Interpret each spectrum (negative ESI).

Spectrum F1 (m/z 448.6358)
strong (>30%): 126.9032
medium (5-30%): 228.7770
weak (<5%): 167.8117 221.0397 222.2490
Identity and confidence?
Reads as inorganic or metal-containing ion. Observed at 1070 s. Energy setting: 25.

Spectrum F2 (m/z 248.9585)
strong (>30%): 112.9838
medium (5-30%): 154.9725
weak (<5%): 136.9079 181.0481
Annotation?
Reads as inorganic or metal-containing ion. Observed at 1056 s. Energy setting: 25.

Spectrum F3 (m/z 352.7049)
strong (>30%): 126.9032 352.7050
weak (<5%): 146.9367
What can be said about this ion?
Reads as inorganic or metal-containing ion. Observed at 1057 s. Energy setting: 25.

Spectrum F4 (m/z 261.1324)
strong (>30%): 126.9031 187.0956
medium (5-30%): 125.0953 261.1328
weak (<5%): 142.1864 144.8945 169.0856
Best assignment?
Ion formula probably C12H21O6-. A better scan would help confirm this. Observed at 1073 s. Energy setting: 25.

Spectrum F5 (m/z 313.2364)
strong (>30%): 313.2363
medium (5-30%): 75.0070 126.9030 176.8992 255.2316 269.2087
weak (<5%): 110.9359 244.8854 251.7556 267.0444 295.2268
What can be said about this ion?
Ion formula probably C18H33O4-. Observed at 1060 s. Energy setting: 25.

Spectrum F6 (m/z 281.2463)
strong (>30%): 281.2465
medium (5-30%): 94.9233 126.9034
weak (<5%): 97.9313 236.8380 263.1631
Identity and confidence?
Ion formula probably C18H33O2-. Observed at 1065 s. Energy setting: 25.

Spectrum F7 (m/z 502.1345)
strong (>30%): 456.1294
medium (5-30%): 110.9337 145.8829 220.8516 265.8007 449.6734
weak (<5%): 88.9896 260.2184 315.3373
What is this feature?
Mass differences fit CH2O2 to 456.1294. Formula candidates: C21H28NO11S- 0.11; C24H25ClN3O7- 0.09. Observed at 1076 s. Energy setting: 25.

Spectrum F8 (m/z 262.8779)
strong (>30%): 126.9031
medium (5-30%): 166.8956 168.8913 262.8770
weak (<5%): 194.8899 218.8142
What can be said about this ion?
Reads as inorganic or metal-containing ion. The spectrum may be mixed. Observed at 1067 s. Energy setting: 25.

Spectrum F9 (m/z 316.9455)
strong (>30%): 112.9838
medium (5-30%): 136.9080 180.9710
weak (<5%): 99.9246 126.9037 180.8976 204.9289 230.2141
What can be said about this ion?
Reads as inorganic or metal-containing ion. Observed at 1059 s. Energy setting: 25.

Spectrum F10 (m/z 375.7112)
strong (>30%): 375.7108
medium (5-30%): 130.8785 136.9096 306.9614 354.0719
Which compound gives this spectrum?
Reads as inorganic or metal-containing ion. Observed at 1054 s. Energy setting: 25.

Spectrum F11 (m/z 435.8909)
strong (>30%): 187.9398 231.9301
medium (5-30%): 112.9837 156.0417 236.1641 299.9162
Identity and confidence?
Reads as inorganic or metal-containing ion. Observed at 1069 s. Energy setting: 25.

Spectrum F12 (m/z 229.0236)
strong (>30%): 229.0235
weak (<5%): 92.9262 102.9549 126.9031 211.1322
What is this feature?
Reads as inorganic or metal-containing ion. Observed at 1063 s. Energy setting: 25.

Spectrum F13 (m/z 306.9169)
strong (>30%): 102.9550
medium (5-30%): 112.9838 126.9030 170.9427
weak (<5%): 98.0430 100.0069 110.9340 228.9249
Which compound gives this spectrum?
Reads as inorganic or metal-containing ion. Observed at 1059 s. Energy setting: 25.

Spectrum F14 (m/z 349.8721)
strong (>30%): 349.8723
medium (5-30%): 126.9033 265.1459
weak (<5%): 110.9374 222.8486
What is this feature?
Reads as inorganic or metal-containing ion. Observed at 1069 s. Energy setting: 25.

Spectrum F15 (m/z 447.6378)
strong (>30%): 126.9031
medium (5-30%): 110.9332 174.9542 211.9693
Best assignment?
Reads as inorganic or metal-containing ion. Observed at 1067 s. Energy setting: 25.

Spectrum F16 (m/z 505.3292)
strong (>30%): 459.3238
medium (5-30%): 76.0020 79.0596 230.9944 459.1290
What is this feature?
Ion formula probably C33H45O4-. Observed at 1055 s. Energy setting: 25.
Peak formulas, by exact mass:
459.3238 C32H43O2-

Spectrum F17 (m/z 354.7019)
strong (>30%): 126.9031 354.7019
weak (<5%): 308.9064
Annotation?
Reads as inorganic or metal-containing ion. Observed at 1056 s. Energy setting: 25.

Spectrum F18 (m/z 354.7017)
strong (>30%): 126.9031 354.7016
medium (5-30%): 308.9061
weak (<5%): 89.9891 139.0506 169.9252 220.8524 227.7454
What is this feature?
Reads as inorganic or metal-containing ion. Observed at 1077 s. Energy setting: 25.

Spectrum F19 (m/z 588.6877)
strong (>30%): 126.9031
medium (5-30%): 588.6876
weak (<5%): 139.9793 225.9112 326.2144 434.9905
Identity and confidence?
Reads as inorganic or metal-containing ion. Observed at 1053 s. Energy setting: 25.

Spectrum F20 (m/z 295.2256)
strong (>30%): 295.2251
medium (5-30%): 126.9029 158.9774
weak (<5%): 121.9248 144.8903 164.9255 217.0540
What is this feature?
Ion formula probably C18H31O3-. A better scan would help confirm this. Observed at 1065 s. Energy setting: 25.

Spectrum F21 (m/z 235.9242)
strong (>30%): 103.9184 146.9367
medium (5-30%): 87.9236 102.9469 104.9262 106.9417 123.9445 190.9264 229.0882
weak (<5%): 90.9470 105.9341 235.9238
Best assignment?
Reads as inorganic or metal-containing ion. Observed at 1068 s. Energy setting: 25.

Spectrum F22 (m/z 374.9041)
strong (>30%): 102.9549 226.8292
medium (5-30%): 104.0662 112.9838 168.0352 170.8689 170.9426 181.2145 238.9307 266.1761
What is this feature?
Reads as salt cluster ion (C5H5O10ClNa5-). Observed at 1052 s. Energy setting: 25.

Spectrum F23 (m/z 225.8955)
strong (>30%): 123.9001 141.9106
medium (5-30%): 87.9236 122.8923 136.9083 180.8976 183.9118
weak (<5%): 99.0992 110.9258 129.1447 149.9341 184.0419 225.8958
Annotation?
Reads as inorganic or metal-containing ion. Observed at 1076 s. Energy setting: 25.

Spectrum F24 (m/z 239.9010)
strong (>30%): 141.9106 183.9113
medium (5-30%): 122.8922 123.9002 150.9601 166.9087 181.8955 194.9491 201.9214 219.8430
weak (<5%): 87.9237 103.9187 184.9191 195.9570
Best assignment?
Reads as inorganic or metal-containing ion. The spectrum may be mixed. Observed at 1055 s. Energy setting: 25.

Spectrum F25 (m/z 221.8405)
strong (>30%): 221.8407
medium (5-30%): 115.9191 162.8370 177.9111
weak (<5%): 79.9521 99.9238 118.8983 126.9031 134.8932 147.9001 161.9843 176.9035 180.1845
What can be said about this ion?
Reads as inorganic or metal-containing ion. Observed at 1061 s. Energy setting: 25.

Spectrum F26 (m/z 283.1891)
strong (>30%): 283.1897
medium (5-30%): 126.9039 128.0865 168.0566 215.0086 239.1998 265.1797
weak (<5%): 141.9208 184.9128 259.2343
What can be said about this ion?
Composition C16H27O4-; not identified further. A better scan would help confirm this. Observed at 1051 s. Energy setting: 25.

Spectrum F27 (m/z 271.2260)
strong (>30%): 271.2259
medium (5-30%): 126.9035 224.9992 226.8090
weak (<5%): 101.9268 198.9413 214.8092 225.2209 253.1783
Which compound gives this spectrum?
Composition C16H31O3-; not identified further. A better scan would help confirm this. Observed at 1059 s. Energy setting: 25.

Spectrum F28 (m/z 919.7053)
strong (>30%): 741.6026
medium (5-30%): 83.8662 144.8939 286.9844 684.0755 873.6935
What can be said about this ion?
Ion formula probably C50H100N2O10P-. Another ion of the same compound would help confirm this. Observed at 1051 s. Energy setting: 25.

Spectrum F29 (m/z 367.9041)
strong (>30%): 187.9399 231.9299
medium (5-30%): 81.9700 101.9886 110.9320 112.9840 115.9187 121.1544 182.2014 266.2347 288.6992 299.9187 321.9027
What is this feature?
Reads as inorganic or metal-containing ion. Observed at 1070 s. Energy setting: 25.

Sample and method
Sample origin: Mus musculus
Mass spectrometer: Thermo Q Exactive Plus Orbitrap
Study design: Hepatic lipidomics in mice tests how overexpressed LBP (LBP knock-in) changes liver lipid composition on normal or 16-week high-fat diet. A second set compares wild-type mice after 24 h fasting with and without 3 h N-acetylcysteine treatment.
Sample metadata: treatment: high-fat diet; genotype: wild type; time: 16 weeks; material: liver; method: negative mode, reversed phase C18
Dataset: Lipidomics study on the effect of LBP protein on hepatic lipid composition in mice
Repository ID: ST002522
